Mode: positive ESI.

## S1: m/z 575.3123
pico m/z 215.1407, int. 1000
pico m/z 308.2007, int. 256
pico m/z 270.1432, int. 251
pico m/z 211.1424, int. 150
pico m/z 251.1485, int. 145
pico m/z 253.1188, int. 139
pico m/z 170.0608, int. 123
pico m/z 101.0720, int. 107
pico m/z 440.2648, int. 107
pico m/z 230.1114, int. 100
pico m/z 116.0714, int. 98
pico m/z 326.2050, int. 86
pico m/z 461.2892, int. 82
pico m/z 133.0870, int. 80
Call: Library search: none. No formula scored well. Small ions: 116.0714 C5H10NO2+, 101.0720 C4H9N2O+. It comes off at 8.3 min.

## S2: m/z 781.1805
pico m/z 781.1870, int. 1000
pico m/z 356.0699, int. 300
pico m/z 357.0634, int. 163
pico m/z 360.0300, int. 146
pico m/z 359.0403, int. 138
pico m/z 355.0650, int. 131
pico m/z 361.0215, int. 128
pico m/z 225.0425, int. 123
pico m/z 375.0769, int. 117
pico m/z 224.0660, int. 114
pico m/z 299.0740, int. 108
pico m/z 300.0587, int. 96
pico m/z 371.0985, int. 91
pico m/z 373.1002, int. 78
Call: Reads as siloxane background ion. This scan alone may not settle the call. It comes off at 11.1 min.

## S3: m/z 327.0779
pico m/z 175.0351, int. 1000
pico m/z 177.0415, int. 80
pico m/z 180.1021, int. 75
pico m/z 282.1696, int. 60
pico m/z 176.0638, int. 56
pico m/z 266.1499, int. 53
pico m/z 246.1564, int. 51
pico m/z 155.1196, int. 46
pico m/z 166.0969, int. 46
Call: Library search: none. Ranked ion formulas (unconfirmed): C11H16N2NaO8+ 0.09. It comes off at 12.6 min.

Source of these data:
Species: Cutibacterium acnes
Instrument: maXis
Preparation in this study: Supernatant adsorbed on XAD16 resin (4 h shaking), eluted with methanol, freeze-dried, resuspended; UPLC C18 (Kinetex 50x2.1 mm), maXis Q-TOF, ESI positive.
Strain: KPA171202
Medium: BHI liquid medium
Method: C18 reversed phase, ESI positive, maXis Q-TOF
Treatment: monoculture
Material: culture supernatant XAD16 extract
Setting: anaerobic culture
Title: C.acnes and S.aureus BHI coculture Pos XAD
